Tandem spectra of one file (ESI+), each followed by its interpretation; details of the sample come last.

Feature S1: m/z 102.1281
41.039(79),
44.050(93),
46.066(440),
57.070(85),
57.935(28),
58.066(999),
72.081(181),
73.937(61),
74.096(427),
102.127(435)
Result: Likely Triethylamine, CCN(CC)CC (C6H15N, [M+H]+). Likely class: Organonitrogen compounds.
Assigned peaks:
41.039 C3H5+ loss of C3H11N
44.050 C2H6N+ loss of C4H10
46.066 C2H8N+ loss of C4H8
57.070 C4H9+ loss of C2H7N
58.066 C3H8N+ loss of C3H8
72.081 C4H10N+ loss of C2H6
74.096 C4H12N+ loss of C2H4
102.127 precursor
Structure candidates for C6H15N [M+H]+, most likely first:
Triethylamine, CCN(CC)CC: 80%
none of these: 20%

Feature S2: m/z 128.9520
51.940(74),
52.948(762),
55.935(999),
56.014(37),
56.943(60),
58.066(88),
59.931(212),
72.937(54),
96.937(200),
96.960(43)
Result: Likely inorganic or metal-containing ion.

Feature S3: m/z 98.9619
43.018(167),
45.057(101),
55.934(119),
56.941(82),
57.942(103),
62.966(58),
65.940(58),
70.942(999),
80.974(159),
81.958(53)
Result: Likely inorganic or metal-containing ion.

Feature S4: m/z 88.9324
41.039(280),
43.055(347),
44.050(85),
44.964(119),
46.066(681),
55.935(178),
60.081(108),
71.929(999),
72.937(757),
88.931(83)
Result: Reads as iron adduct ion (FeHO2+).

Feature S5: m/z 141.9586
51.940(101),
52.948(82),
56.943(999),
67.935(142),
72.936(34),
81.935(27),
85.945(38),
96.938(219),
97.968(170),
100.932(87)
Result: Likely inorganic or metal-containing ion.

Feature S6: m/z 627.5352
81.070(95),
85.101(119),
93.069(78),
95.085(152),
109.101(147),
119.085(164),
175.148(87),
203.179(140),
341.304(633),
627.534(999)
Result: Ion formula probably C41H71O4+.
Assigned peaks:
81.070 C6H9+
85.101 C6H13+
93.069 C7H9+
95.085 C7H11+
109.101 C8H13+
119.085 C9H11+
175.148 C13H19+
203.179 C15H23+
341.304 C21H41O3+
627.534 precursor

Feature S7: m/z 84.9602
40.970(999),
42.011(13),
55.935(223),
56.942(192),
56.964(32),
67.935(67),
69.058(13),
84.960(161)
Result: Likely inorganic or metal-containing ion.

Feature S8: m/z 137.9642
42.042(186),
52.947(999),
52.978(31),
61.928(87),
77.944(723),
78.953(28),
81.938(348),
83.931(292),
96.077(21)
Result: Likely inorganic or metal-containing ion.

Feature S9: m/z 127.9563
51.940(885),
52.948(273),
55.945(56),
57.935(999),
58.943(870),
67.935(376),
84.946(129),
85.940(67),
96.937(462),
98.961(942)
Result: Likely inorganic or metal-containing ion.

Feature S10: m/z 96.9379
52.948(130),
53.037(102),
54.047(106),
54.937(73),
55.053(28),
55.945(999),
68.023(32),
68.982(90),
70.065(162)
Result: Likely inorganic or metal-containing ion.

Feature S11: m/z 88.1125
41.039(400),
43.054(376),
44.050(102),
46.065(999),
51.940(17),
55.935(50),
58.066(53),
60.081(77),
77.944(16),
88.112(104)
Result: Likely formula C5H13N ([M+H]+, ion C5H14N+). Likely class: Organonitrogen compounds.
Assigned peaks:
41.039 C3H5+ loss of C2H9N
43.054 C3H7+ loss of C2H7N
44.050 C2H6N+ loss of C3H8
46.065 C2H8N+ loss of C3H6
58.066 C3H8N+ loss of C2H6
60.081 C3H10N+ loss of C2H4
88.112 precursor
Structure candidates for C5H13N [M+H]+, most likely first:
N-ethylpropan-1-amine, CCCNCC: 16%
N,N-dimethylpropan-1-amine, CCCN(C)C: 8%
N-ethylpropan-2-amine, CCNC(C)C: 4%
methanidyl-methyl-propan-2-ylazanium, [CH2-][NH+](C)C(C)C: 3%
none of these: 69%

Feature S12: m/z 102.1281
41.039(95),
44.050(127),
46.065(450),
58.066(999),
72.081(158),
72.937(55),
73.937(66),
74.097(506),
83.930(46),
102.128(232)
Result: Likely Triethylamine, CCN(CC)CC (C6H15N, [M+H]+). Likely class: Organonitrogen compounds.
Assigned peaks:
41.039 C3H5+ loss of C3H11N
44.050 C2H6N+ loss of C4H10
46.065 C2H8N+ loss of C4H8
58.066 C3H8N+ loss of C3H8
72.081 C4H10N+ loss of C2H6
74.097 C4H12N+ loss of C2H4
102.128 precursor
Structure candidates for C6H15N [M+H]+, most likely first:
Triethylamine, CCN(CC)CC: 80%
none of these: 20%

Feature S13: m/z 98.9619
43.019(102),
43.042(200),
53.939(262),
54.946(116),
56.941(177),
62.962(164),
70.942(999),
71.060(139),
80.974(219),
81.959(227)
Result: Likely inorganic or metal-containing ion.

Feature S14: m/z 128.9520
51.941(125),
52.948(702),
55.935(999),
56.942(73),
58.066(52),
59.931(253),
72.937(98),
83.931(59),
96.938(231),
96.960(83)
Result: Likely inorganic or metal-containing ion.

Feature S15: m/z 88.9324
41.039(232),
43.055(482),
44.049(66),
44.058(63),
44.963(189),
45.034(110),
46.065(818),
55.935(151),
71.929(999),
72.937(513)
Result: Reads as iron adduct ion (FeHO2+).

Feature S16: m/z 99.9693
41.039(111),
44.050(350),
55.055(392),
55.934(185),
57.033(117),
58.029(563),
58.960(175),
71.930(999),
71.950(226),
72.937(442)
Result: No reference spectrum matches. No formula scored well.

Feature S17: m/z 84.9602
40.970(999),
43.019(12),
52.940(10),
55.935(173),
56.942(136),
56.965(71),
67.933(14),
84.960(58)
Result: Likely inorganic or metal-containing ion.

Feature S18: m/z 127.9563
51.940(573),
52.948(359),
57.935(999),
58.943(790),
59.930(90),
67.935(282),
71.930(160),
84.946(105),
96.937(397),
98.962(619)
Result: Likely inorganic or metal-containing ion.

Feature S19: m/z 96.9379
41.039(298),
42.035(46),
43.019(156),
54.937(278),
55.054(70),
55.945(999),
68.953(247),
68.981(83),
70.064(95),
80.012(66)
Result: Likely inorganic or metal-containing ion.

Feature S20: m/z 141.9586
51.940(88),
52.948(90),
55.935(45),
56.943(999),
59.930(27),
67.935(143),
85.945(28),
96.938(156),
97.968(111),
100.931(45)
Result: Likely inorganic or metal-containing ion.

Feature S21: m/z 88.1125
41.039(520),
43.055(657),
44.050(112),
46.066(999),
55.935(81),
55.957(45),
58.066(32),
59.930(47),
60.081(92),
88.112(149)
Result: Likely formula C5H13N ([M+H]+, ion C5H14N+). Likely class: Organonitrogen compounds.
Assigned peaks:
41.039 C3H5+ loss of C2H9N
43.055 C3H7+ loss of C2H7N
44.050 C2H6N+ loss of C3H8
46.066 C2H8N+ loss of C3H6
60.081 C3H10N+ loss of C2H4
88.112 precursor
Structure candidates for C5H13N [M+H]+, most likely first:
N-ethylpropan-1-amine, CCCNCC: 16%
N,N-dimethylpropan-1-amine, CCCN(C)C: 8%
N-ethylpropan-2-amine, CCNC(C)C: 4%
methanidyl-methyl-propan-2-ylazanium, [CH2-][NH+](C)C(C)C: 3%
none of these: 69%

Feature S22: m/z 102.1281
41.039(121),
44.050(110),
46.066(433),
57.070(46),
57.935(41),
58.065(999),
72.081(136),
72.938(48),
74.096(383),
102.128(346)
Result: Likely Triethylamine, CCN(CC)CC (C6H15N, [M+H]+). Likely class: Organonitrogen compounds.
Assigned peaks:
41.039 C3H5+ loss of C3H11N
44.050 C2H6N+ loss of C4H10
46.066 C2H8N+ loss of C4H8
57.070 C4H9+ loss of C2H7N
58.065 C3H8N+ loss of C3H8
72.081 C4H10N+ loss of C2H6
74.096 C4H12N+ loss of C2H4
102.128 precursor
Structure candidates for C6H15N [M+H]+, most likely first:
Triethylamine, CCN(CC)CC: 80%
none of these: 20%

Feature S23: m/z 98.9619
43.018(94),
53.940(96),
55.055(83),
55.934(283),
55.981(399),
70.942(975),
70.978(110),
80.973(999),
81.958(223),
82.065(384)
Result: Likely inorganic or metal-containing ion.

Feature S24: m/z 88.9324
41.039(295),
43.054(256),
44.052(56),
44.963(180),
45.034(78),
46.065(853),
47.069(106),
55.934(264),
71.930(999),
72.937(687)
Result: Reads as iron adduct ion (FeHO2+).

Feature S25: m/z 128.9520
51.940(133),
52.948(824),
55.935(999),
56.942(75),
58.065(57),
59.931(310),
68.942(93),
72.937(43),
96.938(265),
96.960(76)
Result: Likely inorganic or metal-containing ion.

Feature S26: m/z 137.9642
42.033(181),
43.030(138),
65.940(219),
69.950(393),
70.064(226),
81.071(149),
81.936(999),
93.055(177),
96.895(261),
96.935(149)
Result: Likely inorganic or metal-containing ion.

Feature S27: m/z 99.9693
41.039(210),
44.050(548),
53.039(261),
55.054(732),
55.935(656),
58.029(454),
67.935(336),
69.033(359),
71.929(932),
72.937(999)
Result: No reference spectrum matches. No formula scored well.

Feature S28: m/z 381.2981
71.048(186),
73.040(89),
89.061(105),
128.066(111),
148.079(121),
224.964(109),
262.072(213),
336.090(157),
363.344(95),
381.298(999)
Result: Ion formula probably C21H42NaO4+. The call may need more than this one scan.

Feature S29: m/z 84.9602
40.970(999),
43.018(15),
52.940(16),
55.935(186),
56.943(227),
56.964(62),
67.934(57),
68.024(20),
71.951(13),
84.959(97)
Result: Likely inorganic or metal-containing ion.

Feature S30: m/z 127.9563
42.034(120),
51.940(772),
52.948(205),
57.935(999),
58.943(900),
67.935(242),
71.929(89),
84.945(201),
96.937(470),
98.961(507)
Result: Likely inorganic or metal-containing ion.

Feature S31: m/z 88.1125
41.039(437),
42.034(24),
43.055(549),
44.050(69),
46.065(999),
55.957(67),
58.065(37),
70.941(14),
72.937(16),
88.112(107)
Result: Likely formula C5H13N ([M+H]+, ion C5H14N+). Likely class: Organonitrogen compounds.
Assigned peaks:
41.039 C3H5+ loss of C2H9N
43.055 C3H7+ loss of C2H7N
44.050 C2H6N+ loss of C3H8
46.065 C2H8N+ loss of C3H6
88.112 precursor
Structure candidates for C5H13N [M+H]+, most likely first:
N-ethylpropan-1-amine, CCCNCC: 16%
N,N-dimethylpropan-1-amine, CCCN(C)C: 8%
N-ethylpropan-2-amine, CCNC(C)C: 4%
methanidyl-methyl-propan-2-ylazanium, [CH2-][NH+](C)C(C)C: 3%
none of these: 69%

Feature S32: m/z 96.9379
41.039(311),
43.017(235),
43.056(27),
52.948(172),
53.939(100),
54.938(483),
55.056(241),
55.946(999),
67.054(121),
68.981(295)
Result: Likely inorganic or metal-containing ion.

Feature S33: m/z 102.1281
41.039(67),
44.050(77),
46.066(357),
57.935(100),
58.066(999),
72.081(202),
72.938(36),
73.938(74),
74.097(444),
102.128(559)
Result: Likely Triethylamine, CCN(CC)CC (C6H15N, [M+H]+).
Assigned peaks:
41.039 C3H5+ loss of C3H11N
44.050 C2H6N+ loss of C4H10
46.066 C2H8N+ loss of C4H8
58.066 C3H8N+ loss of C3H8
72.081 C4H10N+ loss of C2H6
74.097 C4H12N+ loss of C2H4
102.128 precursor
Structure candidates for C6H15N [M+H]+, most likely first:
Triethylamine, CCN(CC)CC: 80%
none of these: 20%

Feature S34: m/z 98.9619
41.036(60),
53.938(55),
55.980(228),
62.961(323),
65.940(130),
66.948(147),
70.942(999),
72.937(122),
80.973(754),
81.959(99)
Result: Likely inorganic or metal-containing ion.

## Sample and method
Organism or sample type: Homo sapiens
Instrument: 6545 Q-TOF LC/MS
Dose: 10 uL injection
Data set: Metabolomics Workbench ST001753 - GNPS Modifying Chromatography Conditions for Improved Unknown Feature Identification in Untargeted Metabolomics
Keywords: GNPS
MassIVE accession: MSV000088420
